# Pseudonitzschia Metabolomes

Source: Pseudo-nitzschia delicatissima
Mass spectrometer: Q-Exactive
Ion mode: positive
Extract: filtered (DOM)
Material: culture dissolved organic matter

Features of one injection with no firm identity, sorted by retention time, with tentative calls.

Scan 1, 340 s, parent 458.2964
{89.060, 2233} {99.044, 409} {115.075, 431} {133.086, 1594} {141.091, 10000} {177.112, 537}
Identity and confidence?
Likely formula C20H40O10 ([M+NH4]+, ion C20H44NO10+).
Peaks: m/z 177.112 C8H17O4+; m/z 141.091 C8H13O2+; m/z 133.086 C6H13O3+; m/z 115.075 C6H11O2+; m/z 99.044 C5H7O2+; m/z 89.060 C4H9O2+

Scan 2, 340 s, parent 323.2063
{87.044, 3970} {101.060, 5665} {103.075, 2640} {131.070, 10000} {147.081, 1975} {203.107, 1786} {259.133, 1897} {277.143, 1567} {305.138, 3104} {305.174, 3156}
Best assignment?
Candidate ion formulas, none certain: C15H31O7+ (score 0.18, explains 70%). By mass alone: 131.070 C6H11O3+, 103.075 C5H11O2+, 101.060 C5H9O2+, 87.044 C4H7O2+.

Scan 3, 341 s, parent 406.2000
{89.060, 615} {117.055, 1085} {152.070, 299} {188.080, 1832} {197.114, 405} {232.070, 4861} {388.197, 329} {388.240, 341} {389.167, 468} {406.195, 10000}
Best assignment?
By mass alone: 117.055 C5H9O3+, 89.060 C4H9O2+.

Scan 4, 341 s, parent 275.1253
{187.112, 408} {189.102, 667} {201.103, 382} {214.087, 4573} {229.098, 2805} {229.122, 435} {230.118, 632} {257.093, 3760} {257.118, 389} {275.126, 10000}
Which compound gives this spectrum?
Composition C14H20NaO4+; not identified further. This ion alone may not settle the call. Much of the strong signal is not assigned to this ion.

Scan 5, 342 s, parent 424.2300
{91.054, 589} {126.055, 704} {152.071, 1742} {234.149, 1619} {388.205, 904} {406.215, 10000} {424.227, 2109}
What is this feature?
By mass alone: 152.071 C8H10NO2+, 126.055 C6H8NO2+, 91.054 C7H7+.

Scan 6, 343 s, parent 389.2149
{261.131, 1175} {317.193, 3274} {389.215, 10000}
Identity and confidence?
[M+Na]+ of C17H34O8; best candidate, uncertain: CCCCOCCOCCOCCOCCOCCOCCC(=O)O.
Peaks: m/z 389.215 precursor; m/z 317.193 C14H30NaO6+; m/z 261.131 C10H22NaO6+
Structure candidates for C17H34O8 [M+Na]+, most likely first: CCCCOCCOCCOCCOCCOCCOCCC(=O)O, p=0.66; other, p=0.34

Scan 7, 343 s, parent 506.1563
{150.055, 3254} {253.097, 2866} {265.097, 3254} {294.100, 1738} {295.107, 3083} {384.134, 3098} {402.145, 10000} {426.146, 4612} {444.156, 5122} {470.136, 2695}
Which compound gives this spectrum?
Likely metal adduct ion.

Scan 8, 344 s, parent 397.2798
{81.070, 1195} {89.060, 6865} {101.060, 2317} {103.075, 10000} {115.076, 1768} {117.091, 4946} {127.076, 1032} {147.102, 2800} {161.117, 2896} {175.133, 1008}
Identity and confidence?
Likely formula C19H40O8 ([M+H]+, ion C19H41O8+). Class: Organooxygen compounds.
Peaks: m/z 175.133 C9H19O3+; m/z 161.117 C8H17O3+; m/z 147.102 C7H15O3+; m/z 127.076 C7H11O2+; m/z 117.091 C6H13O2+; m/z 115.076 C6H11O2+; m/z 103.075 C5H11O2+; m/z 101.060 C5H9O2+; m/z 89.060 C4H9O2+; m/z 81.070 C6H9+

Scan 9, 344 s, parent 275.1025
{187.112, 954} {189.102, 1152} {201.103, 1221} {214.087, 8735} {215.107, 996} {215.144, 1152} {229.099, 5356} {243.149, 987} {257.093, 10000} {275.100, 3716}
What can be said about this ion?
Likely formula C14H14N2O4 ([M+H]+, ion C14H15N2O4+).
Peaks: m/z 275.100 precursor; m/z 257.093 C14H13N2O3+; m/z 214.087 C13H12NO2+; m/z 201.103 C12H13N2O+; m/z 189.102 C11H13N2O+; m/z 187.112 C13H15O+

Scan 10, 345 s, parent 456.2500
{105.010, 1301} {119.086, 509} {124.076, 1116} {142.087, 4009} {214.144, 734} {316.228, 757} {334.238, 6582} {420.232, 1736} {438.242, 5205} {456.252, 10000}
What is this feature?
Best ion formula, uncertain: C25H34N3O5+. A better scan would help confirm this.

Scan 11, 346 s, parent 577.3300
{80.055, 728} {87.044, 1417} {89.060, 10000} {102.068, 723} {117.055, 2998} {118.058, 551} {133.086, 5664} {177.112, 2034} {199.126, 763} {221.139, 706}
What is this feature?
By mass alone: 133.086 C6H13O3+, 117.055 C5H9O3+, 89.060 C4H9O2+, 87.044 C4H7O2+.

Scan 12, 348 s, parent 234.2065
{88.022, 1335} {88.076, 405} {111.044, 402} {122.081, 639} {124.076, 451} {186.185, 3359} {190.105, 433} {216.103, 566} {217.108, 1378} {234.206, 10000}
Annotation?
Likely formula C12H27NO3 ([M+H]+, ion C12H28NO3+).

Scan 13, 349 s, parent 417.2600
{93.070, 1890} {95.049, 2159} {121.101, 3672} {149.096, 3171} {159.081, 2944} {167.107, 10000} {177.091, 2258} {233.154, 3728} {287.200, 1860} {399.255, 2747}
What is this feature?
Candidate ion formulas, none certain: C23H38NaO5+ (score 0.15, explains 91%). By mass alone: 149.096 C10H13O+, 121.101 C9H13+, 95.049 C6H7O+, 93.070 C7H9+.

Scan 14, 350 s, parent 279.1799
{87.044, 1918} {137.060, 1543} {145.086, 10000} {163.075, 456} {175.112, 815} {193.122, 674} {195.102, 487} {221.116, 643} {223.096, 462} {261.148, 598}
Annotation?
Likely formula C13H26O6 ([M+H]+, ion C13H27O6+).
Peaks: m/z 195.102 C11H15O3+; m/z 193.122 C12H17O2+; m/z 175.112 C12H15O+; m/z 163.075 C10H11O2+; m/z 145.086 C7H13O3+; m/z 137.060 C8H9O2+; m/z 87.044 C4H7O2+

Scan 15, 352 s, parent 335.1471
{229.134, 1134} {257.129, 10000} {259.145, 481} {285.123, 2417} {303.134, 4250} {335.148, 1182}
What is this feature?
Composition C16H24NaO6+; not identified further. A better scan would help confirm this. Much of the strong signal is not assigned to this ion.
